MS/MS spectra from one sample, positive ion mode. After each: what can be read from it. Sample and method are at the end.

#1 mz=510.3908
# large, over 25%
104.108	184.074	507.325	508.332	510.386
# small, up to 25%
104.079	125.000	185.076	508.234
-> The ion is C26H57NO6P+. Class: Glycerophospholipids. Retention time: 6.6 min.
Assigned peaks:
- 104.108: C5H14NO+
- 125.000: C2H6O4P+
- 184.074: C5H15NO4P+
- 510.386: C26H57NO6P+ (precursor)

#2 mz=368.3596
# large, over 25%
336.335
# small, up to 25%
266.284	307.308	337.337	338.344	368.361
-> Neutral losses: CH4O to 336.335. Candidate ion formulas, none certain: C22H46N3O+, score 0.09. Retention time: 6.6 min.

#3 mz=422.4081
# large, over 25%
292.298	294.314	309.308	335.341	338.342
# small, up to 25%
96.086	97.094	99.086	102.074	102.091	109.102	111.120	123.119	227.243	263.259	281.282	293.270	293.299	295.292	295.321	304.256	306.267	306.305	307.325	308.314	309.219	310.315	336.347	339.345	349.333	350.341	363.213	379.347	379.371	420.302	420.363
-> By mass alone: 109.102 C8H13+. Candidate ion formulas, none certain: C26H52N3O+, score 0.31. Retention time: 6.7 min.

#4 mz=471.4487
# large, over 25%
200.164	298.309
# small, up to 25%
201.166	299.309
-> Candidate ion formulas, none certain: C28H59N2O3+, score 0.36. Retention time: 6.7 min.

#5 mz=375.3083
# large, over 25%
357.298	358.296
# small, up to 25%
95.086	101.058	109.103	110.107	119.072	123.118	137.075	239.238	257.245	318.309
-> Likely formula C21H42O5 ([M+H]+, ion C21H43O5+). A better scan would help confirm this. Retention time: 6.9 min.
Assigned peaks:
- 95.086: C7H11+
- 101.058: C5H9O2+
- 123.118: C9H15+
- 239.238: C16H31O+ (C5H12O4 lost)
- 257.245: C16H33O2+ (C5H10O3 lost)
- 357.298: C21H41O4+ (H2O lost)

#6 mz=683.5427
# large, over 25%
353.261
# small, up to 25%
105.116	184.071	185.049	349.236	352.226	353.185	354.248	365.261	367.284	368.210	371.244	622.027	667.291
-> Tentative composition C38H76NaO8+. A better scan would help confirm this. Much of the strong signal is not assigned to this ion. Retention time: 7.1 min.

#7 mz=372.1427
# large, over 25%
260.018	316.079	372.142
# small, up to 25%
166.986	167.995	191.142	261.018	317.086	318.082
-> Likely formula C21H25NOS2 ([M+H]+, ion C21H26NOS2+). Retention time: 7.3 min.

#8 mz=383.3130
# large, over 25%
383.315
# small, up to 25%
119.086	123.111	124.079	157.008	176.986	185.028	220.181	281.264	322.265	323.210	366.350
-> Tentative composition C26H40NO+. The selected precursor is its M+1 isotope peak. Retention time: 7.6 min.

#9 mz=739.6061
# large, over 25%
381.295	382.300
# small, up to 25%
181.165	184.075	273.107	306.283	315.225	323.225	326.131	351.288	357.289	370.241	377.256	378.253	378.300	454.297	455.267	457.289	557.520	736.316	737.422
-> The ion is C42H84NaO8+. A better scan would help confirm this. Retention time: 7.7 min.
Assigned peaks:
- 377.256: C19H37O7+
- 381.295: C21H42NaO4+
- 557.520: C36H70NaO2+ (C6H14O6 lost)

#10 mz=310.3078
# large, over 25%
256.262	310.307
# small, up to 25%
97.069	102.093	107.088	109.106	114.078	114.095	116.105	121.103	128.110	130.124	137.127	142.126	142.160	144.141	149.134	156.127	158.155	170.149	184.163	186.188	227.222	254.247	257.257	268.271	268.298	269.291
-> Tentative composition C20H40NO+. Retention time: 7.8 min.
Possible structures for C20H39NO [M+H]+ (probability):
- 0.10 N-pentylpentadec-9-enamide, CCCCCC=CCCCCCCCC(=O)NCCCCC
- 0.90 not listed
Assigned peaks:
- 142.160: C9H20N+ (C11H20O lost)
- 158.155: C9H20NO+ (C11H20 lost)
- 254.247: C16H32NO+ (C4H8 lost)
- 256.262: C16H34NO+ (C4H6 lost)
- 268.298: C18H38N+ (C2H2O lost)
- 310.307: C20H40NO+ (precursor)

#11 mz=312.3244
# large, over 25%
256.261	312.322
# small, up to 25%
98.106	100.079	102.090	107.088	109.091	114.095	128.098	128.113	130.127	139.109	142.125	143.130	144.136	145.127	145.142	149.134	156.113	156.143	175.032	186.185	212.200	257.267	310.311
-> Neutral losses: C4H8 to 256.261. Candidate ion formulas, none certain: C20H42NO+, score 0.42. Retention time: 7.9 min.

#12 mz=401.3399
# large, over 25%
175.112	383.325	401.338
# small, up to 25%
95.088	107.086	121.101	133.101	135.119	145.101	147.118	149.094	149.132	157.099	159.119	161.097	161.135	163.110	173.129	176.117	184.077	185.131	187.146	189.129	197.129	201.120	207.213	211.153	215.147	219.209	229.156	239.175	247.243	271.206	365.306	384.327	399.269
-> The ion is C27H45O2+. Retention time: 8.0 min.

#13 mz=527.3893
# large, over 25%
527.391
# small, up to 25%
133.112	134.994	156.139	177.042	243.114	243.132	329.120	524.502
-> Tentative composition C28H56NaO7+. A better scan would help confirm this. Retention time: 8.0 min.

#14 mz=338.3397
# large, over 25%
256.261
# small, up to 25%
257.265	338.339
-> Tentatively N-cyclohexylhexadecanamide, CCCCCCCCCCCCCCCC(=O)NC1CCCCC1 or a related isomer (C22H43NO, [M+H]+). Class: Fatty Acyls. Retention time: 8.1 min.
Possible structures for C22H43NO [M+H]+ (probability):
- 0.65 N-cyclohexylhexadecanamide, CCCCCCCCCCCCCCCC(=O)NC1CCCCC1
- 0.35 not listed
Assigned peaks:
- 256.261: C16H34NO+ (C6H10 lost)
- 338.339: C22H44NO+ (precursor)

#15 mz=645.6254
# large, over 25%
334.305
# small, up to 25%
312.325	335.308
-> Tentative composition C40H82N2NaO2+. Class: Fatty Acyls. Retention time: 8.3 min.
Assigned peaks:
- 312.325: C20H42NO+
- 334.305: C20H41NNaO+

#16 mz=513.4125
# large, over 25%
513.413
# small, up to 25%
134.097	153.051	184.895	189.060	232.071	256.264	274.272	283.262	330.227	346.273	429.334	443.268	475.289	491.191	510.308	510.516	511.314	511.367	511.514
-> Tentative composition C28H58NaO6+. Another ion of the same compound would help confirm this. Retention time: 8.4 min.

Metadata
Source given for the study: animalia
Mass spectrometer: maXis
Preparation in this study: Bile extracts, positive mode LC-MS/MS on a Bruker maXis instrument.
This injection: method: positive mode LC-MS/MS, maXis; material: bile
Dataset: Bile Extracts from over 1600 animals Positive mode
